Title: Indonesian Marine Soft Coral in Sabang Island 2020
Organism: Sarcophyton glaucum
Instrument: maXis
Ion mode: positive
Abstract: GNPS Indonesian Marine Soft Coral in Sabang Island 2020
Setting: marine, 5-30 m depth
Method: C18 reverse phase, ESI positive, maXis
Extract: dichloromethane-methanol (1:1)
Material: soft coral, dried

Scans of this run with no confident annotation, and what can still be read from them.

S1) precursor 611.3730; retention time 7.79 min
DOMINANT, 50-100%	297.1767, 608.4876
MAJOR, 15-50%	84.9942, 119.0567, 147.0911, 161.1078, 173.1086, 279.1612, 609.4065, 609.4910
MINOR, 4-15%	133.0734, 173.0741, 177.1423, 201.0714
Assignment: Low-mass fragments fit 161.1078 C10H13N2+. No confident formula. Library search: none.

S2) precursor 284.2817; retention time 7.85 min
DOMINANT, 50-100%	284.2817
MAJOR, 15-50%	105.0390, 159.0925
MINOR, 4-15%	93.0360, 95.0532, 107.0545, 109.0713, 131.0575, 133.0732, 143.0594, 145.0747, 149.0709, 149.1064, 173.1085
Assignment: No confident formula. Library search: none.

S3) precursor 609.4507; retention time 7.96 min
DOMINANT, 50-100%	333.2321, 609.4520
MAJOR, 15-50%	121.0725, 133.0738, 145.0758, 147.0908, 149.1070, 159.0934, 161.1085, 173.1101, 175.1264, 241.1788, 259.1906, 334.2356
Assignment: Low-mass fragments fit 149.1070 C9H13N2+, 145.0758 C9H9N2+. No confident formula. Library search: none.

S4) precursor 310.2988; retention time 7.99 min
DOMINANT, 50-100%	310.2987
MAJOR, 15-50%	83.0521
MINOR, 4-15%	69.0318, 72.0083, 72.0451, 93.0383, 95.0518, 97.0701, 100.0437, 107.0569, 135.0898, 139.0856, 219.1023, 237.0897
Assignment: Low-mass fragments fit 72.0083 C2H2NO2+. No confident formula. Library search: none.

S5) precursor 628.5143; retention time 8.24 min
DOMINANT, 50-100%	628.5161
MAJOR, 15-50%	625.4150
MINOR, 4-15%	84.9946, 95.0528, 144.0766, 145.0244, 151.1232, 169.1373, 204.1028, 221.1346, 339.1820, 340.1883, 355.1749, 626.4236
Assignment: Low-mass fragments fit 151.1232 C9H15N2+, 144.0766 C5H10N3O2+. No confident formula. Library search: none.

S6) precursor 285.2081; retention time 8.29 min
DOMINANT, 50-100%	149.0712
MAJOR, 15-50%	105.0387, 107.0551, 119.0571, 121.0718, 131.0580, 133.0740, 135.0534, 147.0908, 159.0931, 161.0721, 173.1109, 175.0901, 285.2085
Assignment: No confident formula. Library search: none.

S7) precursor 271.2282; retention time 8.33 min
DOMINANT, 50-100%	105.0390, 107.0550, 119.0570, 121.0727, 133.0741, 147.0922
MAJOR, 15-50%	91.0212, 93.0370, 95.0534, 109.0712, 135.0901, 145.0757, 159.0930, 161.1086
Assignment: No confident formula. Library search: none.

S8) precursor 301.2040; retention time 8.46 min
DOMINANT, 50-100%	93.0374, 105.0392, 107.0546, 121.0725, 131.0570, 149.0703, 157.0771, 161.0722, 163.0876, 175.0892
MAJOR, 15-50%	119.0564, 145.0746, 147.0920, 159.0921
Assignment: No confident formula. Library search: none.

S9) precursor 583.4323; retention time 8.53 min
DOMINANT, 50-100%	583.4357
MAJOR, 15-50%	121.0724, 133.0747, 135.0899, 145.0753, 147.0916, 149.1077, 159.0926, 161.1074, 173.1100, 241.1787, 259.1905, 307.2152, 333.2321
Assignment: Low-mass fragments fit 161.1074 C10H13N2+, 149.1077 C9H13N2+. No confident formula. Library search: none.

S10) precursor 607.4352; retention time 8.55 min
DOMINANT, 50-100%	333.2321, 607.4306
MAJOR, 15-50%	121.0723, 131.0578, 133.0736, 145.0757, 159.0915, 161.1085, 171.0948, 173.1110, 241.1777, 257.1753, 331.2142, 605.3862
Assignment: Low-mass fragments fit 145.0757 C9H9N2+. No confident formula. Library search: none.

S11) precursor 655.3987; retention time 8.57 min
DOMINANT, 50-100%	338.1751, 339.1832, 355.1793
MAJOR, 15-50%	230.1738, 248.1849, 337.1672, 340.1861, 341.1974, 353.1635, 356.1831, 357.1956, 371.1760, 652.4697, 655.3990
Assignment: Tentative composition C40H56NaO6+. This spectrum alone may not be enough to confirm it.

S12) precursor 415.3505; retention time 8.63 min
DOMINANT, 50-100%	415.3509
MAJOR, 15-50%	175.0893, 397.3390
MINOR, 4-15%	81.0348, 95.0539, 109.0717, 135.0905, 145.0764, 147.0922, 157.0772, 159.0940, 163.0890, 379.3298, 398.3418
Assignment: Losses from the precursor: H2O to 397.3390, 2 H2O to 379.3298. Low-mass fragments fit 145.0764 C9H9N2+. No confident formula. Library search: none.

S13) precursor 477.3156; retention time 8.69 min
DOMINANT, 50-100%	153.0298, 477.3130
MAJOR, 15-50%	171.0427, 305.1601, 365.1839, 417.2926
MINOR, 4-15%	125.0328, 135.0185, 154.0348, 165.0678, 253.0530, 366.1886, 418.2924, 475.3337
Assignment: Losses from the precursor: C2H4O2 to 417.2926. Low-mass fragments fit 153.0298 C6H5N2O3+. No confident formula. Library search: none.

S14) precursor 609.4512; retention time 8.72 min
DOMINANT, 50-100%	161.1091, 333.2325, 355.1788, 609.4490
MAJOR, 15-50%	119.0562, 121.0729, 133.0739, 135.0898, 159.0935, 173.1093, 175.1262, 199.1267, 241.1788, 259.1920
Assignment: No confident formula. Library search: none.

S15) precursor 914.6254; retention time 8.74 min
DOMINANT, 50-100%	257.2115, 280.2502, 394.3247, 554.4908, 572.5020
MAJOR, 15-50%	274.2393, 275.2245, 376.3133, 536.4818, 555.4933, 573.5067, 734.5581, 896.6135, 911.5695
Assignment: Losses from the precursor: H2O to 896.6135, C6H12O6 to 734.5581. No confident formula. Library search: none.

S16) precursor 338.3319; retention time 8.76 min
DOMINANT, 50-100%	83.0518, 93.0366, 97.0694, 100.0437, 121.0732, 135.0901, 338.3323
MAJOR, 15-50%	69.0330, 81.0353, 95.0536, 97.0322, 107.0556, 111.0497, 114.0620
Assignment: No confident formula. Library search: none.

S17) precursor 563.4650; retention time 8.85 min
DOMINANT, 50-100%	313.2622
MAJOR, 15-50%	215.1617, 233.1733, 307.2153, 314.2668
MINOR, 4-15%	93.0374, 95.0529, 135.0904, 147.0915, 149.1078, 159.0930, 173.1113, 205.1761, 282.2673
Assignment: Low-mass fragments fit 149.1078 C9H13N2+. No confident formula. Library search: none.

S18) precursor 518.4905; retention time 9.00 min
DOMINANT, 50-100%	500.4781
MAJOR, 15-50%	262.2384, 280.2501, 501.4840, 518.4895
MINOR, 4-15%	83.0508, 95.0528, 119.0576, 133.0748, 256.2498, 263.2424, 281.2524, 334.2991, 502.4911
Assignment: Losses from the precursor: H2O to 500.4781. No confident formula. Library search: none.

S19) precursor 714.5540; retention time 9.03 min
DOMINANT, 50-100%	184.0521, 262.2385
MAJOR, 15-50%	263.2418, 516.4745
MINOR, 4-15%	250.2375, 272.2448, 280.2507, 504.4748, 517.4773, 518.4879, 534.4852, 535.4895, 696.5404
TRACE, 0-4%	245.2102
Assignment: Probably HexCer 34:2;O3, C40H75NO9, as [M+H]+.
Peak formulas, by exact mass: 184.0521 = C12H8O2+•; 262.2385 = C14H32NO3+; 696.5404 = C40H74NO8+ loss of H2O

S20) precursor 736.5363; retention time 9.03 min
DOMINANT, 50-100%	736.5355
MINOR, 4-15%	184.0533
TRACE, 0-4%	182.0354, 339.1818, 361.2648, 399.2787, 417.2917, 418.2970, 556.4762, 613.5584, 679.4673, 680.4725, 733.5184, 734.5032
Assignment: Tentative composition C40H75NNaO9+. This ion alone may not settle the call.

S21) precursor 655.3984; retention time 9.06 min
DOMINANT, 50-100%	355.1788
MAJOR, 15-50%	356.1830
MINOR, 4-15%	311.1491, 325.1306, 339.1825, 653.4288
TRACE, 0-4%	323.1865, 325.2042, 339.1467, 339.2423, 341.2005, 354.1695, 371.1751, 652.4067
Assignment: Tentative composition C40H56NaO6+. This spectrum alone may not be enough to confirm it. Much of the strong signal is not assigned to this ion.

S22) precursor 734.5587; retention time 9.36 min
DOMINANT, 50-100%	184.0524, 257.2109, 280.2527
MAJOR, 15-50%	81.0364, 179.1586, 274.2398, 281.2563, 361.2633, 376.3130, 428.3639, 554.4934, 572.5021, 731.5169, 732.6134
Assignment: Losses from the precursor: C6H12O6 to 554.4934. No confident formula. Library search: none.

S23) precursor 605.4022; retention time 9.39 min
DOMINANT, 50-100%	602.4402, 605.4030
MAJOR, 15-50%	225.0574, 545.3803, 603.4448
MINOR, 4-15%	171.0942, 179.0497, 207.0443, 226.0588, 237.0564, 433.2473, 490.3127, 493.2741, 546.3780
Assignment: Losses from the precursor: C2H4O2 to 545.3803. No confident formula. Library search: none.

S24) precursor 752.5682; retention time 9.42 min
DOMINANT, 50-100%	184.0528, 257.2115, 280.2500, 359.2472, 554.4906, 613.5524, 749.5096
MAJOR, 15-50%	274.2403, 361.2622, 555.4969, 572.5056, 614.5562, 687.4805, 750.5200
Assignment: No confident formula. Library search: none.

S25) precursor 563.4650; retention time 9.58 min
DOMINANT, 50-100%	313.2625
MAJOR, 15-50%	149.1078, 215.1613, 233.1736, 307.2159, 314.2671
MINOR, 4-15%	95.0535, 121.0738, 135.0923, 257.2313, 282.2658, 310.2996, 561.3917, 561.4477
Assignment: Low-mass fragments fit 149.1078 C9H13N2+. No confident formula. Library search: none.

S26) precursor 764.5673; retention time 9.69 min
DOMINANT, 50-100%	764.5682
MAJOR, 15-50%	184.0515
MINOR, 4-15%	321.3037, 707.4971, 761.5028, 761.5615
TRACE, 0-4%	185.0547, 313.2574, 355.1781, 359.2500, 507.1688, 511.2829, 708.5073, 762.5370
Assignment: Probably HexCer 36:2;O3, C42H79NO9, as [M+Na]+. This ion alone may not settle the call.
Peak formulas, by exact mass: 184.0515 = C12H8O2+•; 764.5682 = C42H79NNaO9+ (precursor)

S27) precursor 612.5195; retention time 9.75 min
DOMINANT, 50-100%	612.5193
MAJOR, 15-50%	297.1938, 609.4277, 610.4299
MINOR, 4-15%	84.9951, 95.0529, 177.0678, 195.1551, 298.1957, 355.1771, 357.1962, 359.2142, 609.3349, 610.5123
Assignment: No confident formula. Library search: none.

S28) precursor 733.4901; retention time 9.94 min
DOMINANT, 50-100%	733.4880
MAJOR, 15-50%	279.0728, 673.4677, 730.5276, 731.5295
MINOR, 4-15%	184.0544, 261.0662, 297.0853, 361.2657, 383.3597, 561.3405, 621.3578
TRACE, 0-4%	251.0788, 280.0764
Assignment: Losses from the precursor: C2H4O2 to 673.4677. No confident formula. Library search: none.

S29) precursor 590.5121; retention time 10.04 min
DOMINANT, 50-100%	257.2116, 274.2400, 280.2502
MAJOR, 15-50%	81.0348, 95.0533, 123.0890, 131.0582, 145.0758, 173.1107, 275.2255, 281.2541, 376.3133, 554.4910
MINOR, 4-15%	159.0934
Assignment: Losses from the precursor: 2 H2O to 554.4910. Low-mass fragments fit 145.0758 C9H9N2+. No confident formula. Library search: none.
